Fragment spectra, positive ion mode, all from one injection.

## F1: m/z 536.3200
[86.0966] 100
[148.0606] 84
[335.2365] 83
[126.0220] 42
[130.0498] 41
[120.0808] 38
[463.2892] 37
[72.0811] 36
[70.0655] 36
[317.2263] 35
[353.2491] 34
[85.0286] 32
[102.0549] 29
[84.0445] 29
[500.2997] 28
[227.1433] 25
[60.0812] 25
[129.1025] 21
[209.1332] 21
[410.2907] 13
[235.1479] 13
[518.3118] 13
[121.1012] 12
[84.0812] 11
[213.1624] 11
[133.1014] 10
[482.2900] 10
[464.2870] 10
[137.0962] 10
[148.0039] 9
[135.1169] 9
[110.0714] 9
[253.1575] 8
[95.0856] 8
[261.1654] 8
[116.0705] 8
Neutral losses: H2O to 518.3118, 2 H2O to 500.2997. Low-mass fragments fit 137.0962 C9H13O+, 135.1169 C10H15+, 133.1014 C10H13+, 130.0498 C5H8NO3+, 129.1025 C6H13N2O+, 121.1012 C9H13+, 120.0808 C8H10N+, 116.0705 C5H10NO2+, 110.0714 C5H8N3+, 102.0549 C4H8NO2+, 95.0856 C7H11+, 86.0966 C5H12N+, 85.0286 C4H5O2+, 84.0812 C5H10N+, 84.0445 C4H6NO+, 72.0811 C4H10N+, 70.0655 C4H8N+, 60.0812 C3H10N+. Often a marker: 120.0808 (phenylalanine immonium), 86.0966 (leucine or isoleucine immonium), 85.0286 (the acylcarnitine marker); isomers are possible. Formula candidates: C27H47NNaO8+ (91% of fragment height). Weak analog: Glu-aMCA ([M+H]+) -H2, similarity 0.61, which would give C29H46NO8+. Retention time: 247 s.

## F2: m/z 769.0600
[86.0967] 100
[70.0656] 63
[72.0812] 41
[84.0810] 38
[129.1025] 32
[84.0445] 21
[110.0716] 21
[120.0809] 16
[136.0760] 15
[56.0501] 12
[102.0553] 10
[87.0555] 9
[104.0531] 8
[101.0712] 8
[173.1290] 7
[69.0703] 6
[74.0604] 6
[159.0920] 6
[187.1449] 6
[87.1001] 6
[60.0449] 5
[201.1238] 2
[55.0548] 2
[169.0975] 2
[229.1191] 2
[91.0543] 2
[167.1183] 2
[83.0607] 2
Low-mass fragments fit 173.1290 C8H17N2O2+, 159.0920 C10H11N2+, 136.0760 C8H10NO+, 129.1025 C6H13N2O+, 120.0809 C8H10N+, 110.0716 C5H8N3+, 102.0553 C4H8NO2+, 101.0712 C4H9N2O+, 87.0555 C3H7N2O+, 86.0967 C5H12N+, 84.0810 C5H10N+, 84.0445 C4H6NO+, 74.0604 C3H8NO+, 72.0812 C4H10N+, 70.0656 C4H8N+, 69.0703 C5H9+, 60.0449 C2H6NO+, 56.0501 C3H6N+. Often a marker: 136.0760 (tyrosine immonium), 120.0809 (phenylalanine immonium), 110.0716 (histidine immonium); isomers are possible. Retention time: 254 s.

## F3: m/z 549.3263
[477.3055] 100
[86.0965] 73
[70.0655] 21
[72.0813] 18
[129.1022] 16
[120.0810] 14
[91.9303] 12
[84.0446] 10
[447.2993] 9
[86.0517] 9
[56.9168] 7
Low-mass fragments fit 120.0810 C8H10N+, 86.0965 C5H12N+, 84.0446 C4H6NO+, 72.0813 C4H10N+, 70.0655 C4H8N+. Often a marker: 86.0965 (leucine or isoleucine immonium), 70.0655 (proline immonium); isomers are possible. Retention time: 263 s.

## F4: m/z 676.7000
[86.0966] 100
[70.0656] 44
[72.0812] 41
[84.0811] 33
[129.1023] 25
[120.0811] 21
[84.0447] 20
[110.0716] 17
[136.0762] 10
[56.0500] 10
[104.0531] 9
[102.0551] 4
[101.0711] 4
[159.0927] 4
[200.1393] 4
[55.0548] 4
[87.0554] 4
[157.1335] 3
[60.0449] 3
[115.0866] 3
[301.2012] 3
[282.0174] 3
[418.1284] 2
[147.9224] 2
Low-mass fragments fit 136.0762 C8H10NO+, 129.1023 C6H13N2O+, 120.0811 C8H10N+, 110.0716 C5H8N3+, 86.0966 C5H12N+, 84.0811 C5H10N+, 84.0447 C4H6NO+, 72.0812 C4H10N+, 70.0656 C4H8N+, 56.0500 C3H6N+. Often a marker: 120.0811 (phenylalanine immonium), 110.0716 (histidine immonium), 86.0966 (leucine or isoleucine immonium); isomers are possible. Retention time: 263 s.

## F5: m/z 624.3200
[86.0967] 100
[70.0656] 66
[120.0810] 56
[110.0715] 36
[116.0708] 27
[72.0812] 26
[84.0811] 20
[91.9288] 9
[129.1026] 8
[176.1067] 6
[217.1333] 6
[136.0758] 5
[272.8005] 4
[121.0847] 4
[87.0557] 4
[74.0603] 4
Low-mass fragments fit 136.0758 C8H10NO+, 129.1026 C6H13N2O+, 120.0810 C8H10N+, 116.0708 C5H10NO2+, 110.0715 C5H8N3+, 86.0967 C5H12N+, 84.0811 C5H10N+, 72.0812 C4H10N+, 70.0656 C4H8N+. Often a marker: 120.0810 (phenylalanine immonium), 110.0715 (histidine immonium), 86.0967 (leucine or isoleucine immonium); isomers are possible. Retention time: 264 s.

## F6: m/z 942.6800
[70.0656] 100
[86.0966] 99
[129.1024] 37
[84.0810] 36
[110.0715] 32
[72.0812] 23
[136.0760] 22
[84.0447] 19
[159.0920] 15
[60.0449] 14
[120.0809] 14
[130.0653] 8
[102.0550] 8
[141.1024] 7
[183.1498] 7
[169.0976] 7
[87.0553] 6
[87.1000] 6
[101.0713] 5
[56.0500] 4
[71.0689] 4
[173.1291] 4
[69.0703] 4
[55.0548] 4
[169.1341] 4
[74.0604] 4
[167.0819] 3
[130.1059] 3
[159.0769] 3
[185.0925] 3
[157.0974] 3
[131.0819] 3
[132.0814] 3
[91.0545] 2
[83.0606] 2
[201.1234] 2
Low-mass fragments fit 169.0976 C8H13N2O2+, 159.0920 C10H11N2+, 141.1024 C7H13N2O+, 136.0760 C8H10NO+, 130.0653 C9H8N+, 129.1024 C6H13N2O+, 120.0809 C8H10N+, 110.0715 C5H8N3+, 102.0550 C4H8NO2+, 101.0713 C4H9N2O+, 87.0553 C3H7N2O+, 86.0966 C5H12N+, 84.0810 C5H10N+, 84.0447 C4H6NO+, 72.0812 C4H10N+, 70.0656 C4H8N+, 60.0449 C2H6NO+. Often a marker: 159.0920 (tryptophan immonium), 136.0760 (tyrosine immonium), 110.0715 (histidine immonium); isomers are possible. Retention time: 266 s.

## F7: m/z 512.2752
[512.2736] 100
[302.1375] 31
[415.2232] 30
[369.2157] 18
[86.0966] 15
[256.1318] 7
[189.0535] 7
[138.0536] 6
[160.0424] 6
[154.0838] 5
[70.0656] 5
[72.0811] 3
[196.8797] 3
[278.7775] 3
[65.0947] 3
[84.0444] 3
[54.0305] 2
C26H39N3NaO6+; most likely C26H39N3O6 as [M+Na]+. No structure assigned. A better scan would help confirm this. Retention time: 270 s.
Peak assignments: 512.2736: C26H39N3NaO6+ (precursor) | 415.2232: C23H31N2O5+ (loss of C3H8NNaO) | 369.2157: C20H30N2NaO3+ | 302.1375: C15H21NNaO4+ | 256.1318: C14H19NNaO2+ | 154.0838: C6H13NNaO2+ | 138.0536: C5H9NNaO2+ | 86.0966: C5H12N+ | 84.0444: C4H6NO+ | 72.0811: C4H10N+ | 70.0656: C4H8N+ | 54.0305: CH5NNa+

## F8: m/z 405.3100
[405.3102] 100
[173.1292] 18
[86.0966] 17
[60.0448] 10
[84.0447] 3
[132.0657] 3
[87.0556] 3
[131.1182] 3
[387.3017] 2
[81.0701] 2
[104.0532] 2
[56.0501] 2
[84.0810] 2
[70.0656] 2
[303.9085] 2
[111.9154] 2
C22H42N2NaO3+; most likely C22H42N2O3 as [M+Na]+. No structure assigned. This ion alone may not settle the call. Retention time: 274 s.
Peak assignments: 405.3102: C22H42N2NaO3+ (precursor) | 173.1292: C8H17N2O2+ | 132.0657: C5H10NO3+ | 131.1182: C6H15N2O+ | 87.0556: C3H7N2O+ | 86.0966: C5H12N+ | 84.0810: C5H10N+ | 84.0447: C4H6NO+ | 81.0701: C6H9+ | 70.0656: C4H8N+ | 60.0448: C2H6NO+ | 56.0501: C3H6N+

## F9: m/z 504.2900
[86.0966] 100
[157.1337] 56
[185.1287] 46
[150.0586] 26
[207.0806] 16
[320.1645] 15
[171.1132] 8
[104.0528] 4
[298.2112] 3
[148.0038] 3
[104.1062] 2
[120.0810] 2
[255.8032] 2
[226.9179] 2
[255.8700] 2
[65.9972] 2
Low-mass fragments fit 171.1132 C8H15N2O2+, 157.1337 C8H17N2O+, 86.0966 C5H12N+. Often a marker: 86.0966 (leucine or isoleucine immonium); isomers are possible. Formula candidates: C27H42N3O4S+ (80% of fragment height). Retention time: 275 s.

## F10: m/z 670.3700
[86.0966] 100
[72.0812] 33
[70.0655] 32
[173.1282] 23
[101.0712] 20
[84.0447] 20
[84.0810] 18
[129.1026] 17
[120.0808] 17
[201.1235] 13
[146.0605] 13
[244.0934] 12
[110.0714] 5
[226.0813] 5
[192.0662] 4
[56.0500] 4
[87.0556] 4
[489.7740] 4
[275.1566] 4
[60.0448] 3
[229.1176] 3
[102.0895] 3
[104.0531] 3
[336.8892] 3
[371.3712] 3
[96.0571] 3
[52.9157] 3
Low-mass fragments fit 129.1026 C6H13N2O+, 120.0808 C8H10N+, 110.0714 C5H8N3+, 101.0712 C4H9N2O+, 86.0966 C5H12N+, 84.0810 C5H10N+, 84.0447 C4H6NO+, 72.0812 C4H10N+, 70.0655 C4H8N+. Often a marker: 120.0808 (phenylalanine immonium), 86.0966 (leucine or isoleucine immonium), 84.0810 (lysine or pipecolate immonium); isomers are possible. Formula candidates: C36H52N3O9+ (92% of fragment height). Retention time: 276 s.

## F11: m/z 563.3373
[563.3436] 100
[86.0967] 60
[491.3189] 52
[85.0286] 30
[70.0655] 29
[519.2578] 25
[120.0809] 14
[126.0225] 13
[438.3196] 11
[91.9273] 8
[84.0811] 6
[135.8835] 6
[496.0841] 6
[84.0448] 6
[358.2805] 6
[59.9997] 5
Low-mass fragments fit 120.0809 C8H10N+, 86.0967 C5H12N+, 85.0286 C4H5O2+, 84.0811 C5H10N+, 84.0448 C4H6NO+, 70.0655 C4H8N+. Often a marker: 120.0809 (phenylalanine immonium), 86.0967 (leucine or isoleucine immonium), 70.0655 (proline immonium); isomers are possible. Retention time: 277 s.

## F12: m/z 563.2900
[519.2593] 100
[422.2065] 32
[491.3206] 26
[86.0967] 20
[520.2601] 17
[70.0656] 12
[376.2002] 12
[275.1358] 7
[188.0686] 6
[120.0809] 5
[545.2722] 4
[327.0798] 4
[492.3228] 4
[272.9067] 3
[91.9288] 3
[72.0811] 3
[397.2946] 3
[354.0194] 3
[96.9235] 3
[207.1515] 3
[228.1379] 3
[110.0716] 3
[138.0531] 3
Low-mass fragments fit 120.0809 C8H10N+, 86.0967 C5H12N+, 70.0656 C4H8N+. Often a marker: 86.0967 (leucine or isoleucine immonium); isomers are possible. Retention time: 280 s.

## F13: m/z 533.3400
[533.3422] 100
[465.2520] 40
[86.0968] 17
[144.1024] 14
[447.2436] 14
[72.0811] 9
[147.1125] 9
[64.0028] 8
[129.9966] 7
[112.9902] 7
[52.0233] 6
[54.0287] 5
Low-mass fragments fit 147.1125 C6H15N2O2+, 144.1024 C7H14NO2+, 86.0968 C5H12N+, 72.0811 C4H10N+. Often a marker: 86.0968 (leucine or isoleucine immonium); isomers are possible. Retention time: 282 s.

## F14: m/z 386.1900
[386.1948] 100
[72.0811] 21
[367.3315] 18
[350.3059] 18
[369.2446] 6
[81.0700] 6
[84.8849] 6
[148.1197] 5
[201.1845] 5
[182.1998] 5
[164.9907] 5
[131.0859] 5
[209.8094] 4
Low-mass fragments fit 131.0859 C10H11+, 81.0700 C6H9+, 72.0811 C4H10N+. Retention time: 286 s.

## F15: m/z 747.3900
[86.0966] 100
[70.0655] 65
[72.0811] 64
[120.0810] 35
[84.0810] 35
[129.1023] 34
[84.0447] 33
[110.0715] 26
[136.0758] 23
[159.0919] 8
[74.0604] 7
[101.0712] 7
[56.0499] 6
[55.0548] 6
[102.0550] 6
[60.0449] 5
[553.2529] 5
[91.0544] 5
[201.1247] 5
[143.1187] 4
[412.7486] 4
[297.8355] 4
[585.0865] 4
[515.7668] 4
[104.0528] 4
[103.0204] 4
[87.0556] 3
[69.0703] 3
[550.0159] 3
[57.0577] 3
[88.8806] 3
Low-mass fragments fit 159.0919 C10H11N2+, 136.0758 C8H10NO+, 129.1023 C6H13N2O+, 120.0810 C8H10N+, 110.0715 C5H8N3+, 102.0550 C4H8NO2+, 101.0712 C4H9N2O+, 86.0966 C5H12N+, 84.0810 C5H10N+, 84.0447 C4H6NO+, 74.0604 C3H8NO+, 72.0811 C4H10N+, 70.0655 C4H8N+, 60.0449 C2H6NO+, 56.0499 C3H6N+, 55.0548 C4H7+. Often a marker: 136.0758 (tyrosine immonium), 120.0810 (phenylalanine immonium), 110.0715 (histidine immonium); isomers are possible. Retention time: 288 s.

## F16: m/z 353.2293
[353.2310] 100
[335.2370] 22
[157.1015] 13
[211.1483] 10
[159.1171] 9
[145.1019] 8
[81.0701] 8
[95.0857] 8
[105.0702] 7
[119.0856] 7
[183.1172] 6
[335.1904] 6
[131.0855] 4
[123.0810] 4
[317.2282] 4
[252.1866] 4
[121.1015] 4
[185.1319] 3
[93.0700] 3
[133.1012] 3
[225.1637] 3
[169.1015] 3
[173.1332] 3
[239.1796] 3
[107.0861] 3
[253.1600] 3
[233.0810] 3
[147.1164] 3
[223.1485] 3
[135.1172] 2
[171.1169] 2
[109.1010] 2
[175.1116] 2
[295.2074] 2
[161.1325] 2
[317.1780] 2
Low-mass fragments fit 173.1332 C13H17+, 171.1169 C13H15+, 169.1015 C13H13+, 161.1325 C12H17+, 159.1171 C12H15+, 157.1015 C12H13+, 147.1164 C11H15+, 145.1019 C11H13+, 135.1172 C10H15+, 133.1012 C10H13+, 131.0855 C10H11+, 123.0810 C8H11O+, 121.1015 C9H13+, 119.0856 C9H11+, 109.1010 C8H13+, 107.0861 C8H11+, 105.0702 C8H9+, 95.0857 C7H11+, 93.0700 C7H9+, 81.0701 C6H9+. Retention time: 290 s.

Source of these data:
Species: Mus musculus
Acquired on: Q Exactive
This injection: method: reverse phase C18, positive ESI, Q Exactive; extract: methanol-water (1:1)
Dataset: ABX 3D Mouse Plates 1-16
